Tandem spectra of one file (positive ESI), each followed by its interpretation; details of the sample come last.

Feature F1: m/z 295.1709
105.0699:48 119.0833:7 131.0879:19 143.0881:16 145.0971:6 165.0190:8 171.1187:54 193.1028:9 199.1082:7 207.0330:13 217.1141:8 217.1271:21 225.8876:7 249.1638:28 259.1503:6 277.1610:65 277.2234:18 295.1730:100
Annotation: Precursor loses H2O to 277.1610. By mass alone: 105.0699 C8H9+. Elutes at 22.5 min.

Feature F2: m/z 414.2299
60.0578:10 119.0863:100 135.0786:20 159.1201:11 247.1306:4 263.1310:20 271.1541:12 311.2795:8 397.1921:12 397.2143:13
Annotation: Composition C24H32NO5+; not identified further. This scan alone may not settle the call. Estimated probability 0.97. Elutes at 22.6 min.
Peak assignments: m/z 119.0863 C9H11+; m/z 263.1310 C18H17NO+•; m/z 271.1541 C14H23O5+

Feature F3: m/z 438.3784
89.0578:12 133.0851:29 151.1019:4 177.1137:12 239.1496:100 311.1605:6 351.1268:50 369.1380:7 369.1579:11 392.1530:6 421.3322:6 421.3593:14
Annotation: Ion formula probably C23H52NO6+. This ion alone may not settle the call. Estimated probability 0.57. Elutes at 22.8 min.
Peak assignments: m/z 239.1496 C10H23O6+

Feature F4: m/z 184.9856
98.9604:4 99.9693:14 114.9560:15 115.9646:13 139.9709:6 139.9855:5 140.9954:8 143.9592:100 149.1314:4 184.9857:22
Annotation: Reads as inorganic or metal-containing ion. Estimated probability 0.80. Elutes at 22.5 min.

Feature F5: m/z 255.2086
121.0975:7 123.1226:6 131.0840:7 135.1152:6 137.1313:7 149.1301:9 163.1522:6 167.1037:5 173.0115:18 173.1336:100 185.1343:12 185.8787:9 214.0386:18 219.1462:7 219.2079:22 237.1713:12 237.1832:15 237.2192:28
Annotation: Candidate ion formulas, none certain: C14H27N2O2+, score 0.09. Elutes at 22.6 min.

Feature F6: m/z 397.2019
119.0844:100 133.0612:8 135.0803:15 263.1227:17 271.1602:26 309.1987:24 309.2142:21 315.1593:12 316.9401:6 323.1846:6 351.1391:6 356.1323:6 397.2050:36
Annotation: Composition C24H29O5+; not identified further. This ion alone may not settle the call. Elutes at 22.6 min.

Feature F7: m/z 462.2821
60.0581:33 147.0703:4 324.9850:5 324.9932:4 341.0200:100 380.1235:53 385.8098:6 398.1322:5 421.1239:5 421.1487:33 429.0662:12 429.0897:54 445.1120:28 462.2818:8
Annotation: Reads as siloxane background ion. Estimated probability 0.95. Elutes at 23.3 min.

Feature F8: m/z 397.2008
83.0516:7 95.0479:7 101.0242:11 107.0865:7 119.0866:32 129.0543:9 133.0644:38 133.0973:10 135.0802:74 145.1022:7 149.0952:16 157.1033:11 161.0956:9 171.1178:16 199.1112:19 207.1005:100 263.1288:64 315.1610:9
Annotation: By mass alone: 171.1178 C13H15+, 145.1022 C11H13+, 133.0973 C5H13N2O2+, 119.0866 C9H11+, 107.0865 C8H11+, 101.0242 C4H5O3+. Elutes at 23.0 min.

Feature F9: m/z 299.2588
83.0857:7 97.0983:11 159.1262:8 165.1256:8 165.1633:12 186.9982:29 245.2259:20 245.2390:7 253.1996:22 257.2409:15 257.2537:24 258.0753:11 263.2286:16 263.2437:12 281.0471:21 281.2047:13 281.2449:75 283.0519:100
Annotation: Ion C18H35O3+, likely [M+H]+ of C18H34O3; structure open. Much of the strong signal is not assigned to this ion. Elutes at 22.6 min.

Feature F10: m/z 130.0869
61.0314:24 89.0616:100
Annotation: Ion formula probably C6H12NO2+. This scan alone may not settle the call. Much of the strong signal is not assigned to this ion. Elutes at 22.5 min.

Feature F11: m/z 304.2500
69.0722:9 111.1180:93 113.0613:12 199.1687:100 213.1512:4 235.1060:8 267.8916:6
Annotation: Likely 2,2,4-Trimethyl-1,3-pentadienol diisobutyrate, CC(C)C(=O)OCC(C)(C)C(OC(=O)C(C)C)C(C)C (C16H30O4, [M+NH4]+). Estimated probability 0.86. Elutes at 22.5 min.
Peak assignments: m/z 111.1180 C8H15+; m/z 199.1687 C12H23O2+
Structure candidates for C16H30O4 [M+NH4]+, most likely first: 2,2,4-Trimethyl-1,3-pentadienol diisobutyrate, CC(C)C(=O)OCC(C)(C)C(OC(=O)C(C)C)C(C)C 86%; none of these 14%

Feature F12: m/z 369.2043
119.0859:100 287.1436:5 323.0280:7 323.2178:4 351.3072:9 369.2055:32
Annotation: Ion formula probably C23H29O4+. This scan alone may not settle the call. Estimated probability 0.62. Elutes at 23.3 min.
Peak assignments: m/z 119.0859 C9H11+; m/z 287.1436 C21H19O+; m/z 369.2055 precursor

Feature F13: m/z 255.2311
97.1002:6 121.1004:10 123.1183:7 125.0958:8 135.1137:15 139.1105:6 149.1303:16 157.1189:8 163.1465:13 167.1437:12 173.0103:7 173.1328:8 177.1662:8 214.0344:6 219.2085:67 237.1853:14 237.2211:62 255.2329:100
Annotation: Composition C16H31O2+; not identified further. Elutes at 23.6 min.

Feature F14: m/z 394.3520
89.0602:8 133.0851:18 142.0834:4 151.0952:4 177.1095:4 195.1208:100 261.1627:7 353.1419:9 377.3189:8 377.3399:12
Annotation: Ion formula probably C21H48NO5+. This scan alone may not settle the call. Elutes at 22.8 min.

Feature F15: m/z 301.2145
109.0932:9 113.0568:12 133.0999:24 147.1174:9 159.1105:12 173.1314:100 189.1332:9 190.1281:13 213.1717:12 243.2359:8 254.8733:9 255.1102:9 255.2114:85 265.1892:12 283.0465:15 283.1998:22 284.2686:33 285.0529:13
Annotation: Ion formula probably C20H29O2+. This scan alone may not settle the call. Elutes at 23.0 min.

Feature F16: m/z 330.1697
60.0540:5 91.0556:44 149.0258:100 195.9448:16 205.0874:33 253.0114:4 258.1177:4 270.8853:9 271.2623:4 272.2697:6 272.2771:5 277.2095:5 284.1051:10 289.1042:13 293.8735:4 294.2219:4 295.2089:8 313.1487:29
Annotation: By mass alone: 91.0556 C7H7+. Commonly read as 91.0556 (benzyl or tropylium), though other structures fit. Candidate ion formulas, none certain: C19H24NO4+, score 0.26. Elutes at 22.5 min.

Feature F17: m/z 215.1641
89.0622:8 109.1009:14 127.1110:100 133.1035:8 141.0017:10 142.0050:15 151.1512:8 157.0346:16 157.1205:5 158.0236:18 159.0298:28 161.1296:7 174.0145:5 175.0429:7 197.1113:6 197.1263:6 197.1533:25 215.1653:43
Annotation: Ion C12H23O3+, likely [M+H]+ of C12H22O3; structure open. This scan alone may not settle the call. Estimated probability 0.71. Elutes at 22.6 min.
Peak assignments: m/z 109.1009 C8H13+; m/z 127.1110 C8H15O+; m/z 197.1533 C12H21O2+; m/z 215.1653 precursor
Structure candidates for C12H22O3 [M+H]+, most likely first: (3-methyloxiran-2-yl)methyl octanoate, CCCCCCCC(=O)OCC1OC1C 17%; CCCCCCCC(=O)OCC=CCO (in silico) 3%; none of these 80%

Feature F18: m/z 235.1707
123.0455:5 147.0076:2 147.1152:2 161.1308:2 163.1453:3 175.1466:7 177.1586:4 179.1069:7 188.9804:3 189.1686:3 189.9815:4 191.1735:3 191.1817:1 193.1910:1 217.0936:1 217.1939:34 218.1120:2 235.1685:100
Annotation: Ion formula probably C15H23O2+. This spectrum alone may not be enough to confirm it. Elutes at 22.7 min.

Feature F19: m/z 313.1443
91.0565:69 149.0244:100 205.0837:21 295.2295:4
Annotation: Likely Benzyl butyl phthalate, CCCCOC(=O)c1ccccc1C(=O)OCc1ccccc1 or a close isomer (C19H20O4, [M+H]+). This scan alone may not settle the call. Estimated probability 0.85. Elutes at 22.5 min.
Peak assignments: m/z 149.0244 C8H5O3+
Structure candidates for C19H20O4 [M+H]+, most likely first: Benzyl butyl phthalate, CCCCOC(=O)c1ccccc1C(=O)OCc1ccccc1 85%; none of these 15%

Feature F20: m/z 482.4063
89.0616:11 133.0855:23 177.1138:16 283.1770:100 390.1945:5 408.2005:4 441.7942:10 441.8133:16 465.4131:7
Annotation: Ion C25H56NO7+, likely [M+NH4]+ of C25H52O7; structure open. This scan alone may not settle the call. Estimated probability 0.71. Elutes at 22.8 min.
Peak assignments: m/z 283.1770 C12H27O7+
Structure candidates for C25H52O7 [M+NH4]+, most likely first: CCCCCCCCCCCCCOCCOCCOCCOCCOCCOCCO 18%; CCCCCCCCCCCC(C)OCCOCCOCCOCCOCCOCCO (in silico) 6%; none of these 76%

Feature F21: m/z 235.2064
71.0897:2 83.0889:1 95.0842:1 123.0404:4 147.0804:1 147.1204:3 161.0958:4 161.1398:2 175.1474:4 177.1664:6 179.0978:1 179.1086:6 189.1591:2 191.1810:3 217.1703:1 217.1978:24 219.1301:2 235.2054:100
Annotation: Ion formula probably C16H27O+. Elutes at 22.5 min.

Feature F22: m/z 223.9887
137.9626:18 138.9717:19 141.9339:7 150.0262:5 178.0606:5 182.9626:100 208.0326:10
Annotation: Reads as inorganic or metal-containing ion. Estimated probability 0.80. Elutes at 22.6 min.

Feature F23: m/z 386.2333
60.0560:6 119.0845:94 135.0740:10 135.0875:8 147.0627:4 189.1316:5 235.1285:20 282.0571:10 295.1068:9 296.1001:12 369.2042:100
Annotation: Ion formula probably C23H32NO4+. This ion alone may not settle the call. Elutes at 23.4 min.

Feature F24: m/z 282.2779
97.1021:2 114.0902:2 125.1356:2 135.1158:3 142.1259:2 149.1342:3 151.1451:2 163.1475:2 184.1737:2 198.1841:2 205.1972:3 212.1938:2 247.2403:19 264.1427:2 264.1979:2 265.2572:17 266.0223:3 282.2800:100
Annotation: Ion formula probably C18H36NO+. This scan alone may not settle the call. Elutes at 23.5 min.

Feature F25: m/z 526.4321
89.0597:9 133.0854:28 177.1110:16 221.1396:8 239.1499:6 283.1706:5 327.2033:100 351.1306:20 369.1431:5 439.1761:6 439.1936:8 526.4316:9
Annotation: Ion C27H60NO8+, likely [M+NH4]+ of C27H56O8; structure open. Estimated probability 0.88. Elutes at 22.7 min.
Peak assignments: m/z 239.1499 C10H23O6+; m/z 327.2033 C14H31O8+; m/z 526.4316 precursor

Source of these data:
Source: Aspergillus sydowii
Mass spectrometer: TripleTOF 5600
Sample metadata: method: TripleTOF 5600+ positive, Phenyl-Hexyl nanoLC; treatment: 5.13 M NaCl; material: culture supernatant; time: 4 days; strain: EXF-12860
Study: Untargeted Metabolomics of cell-free extracts from Aspergillus sydowii grown under low- and high-salt conditions
Repository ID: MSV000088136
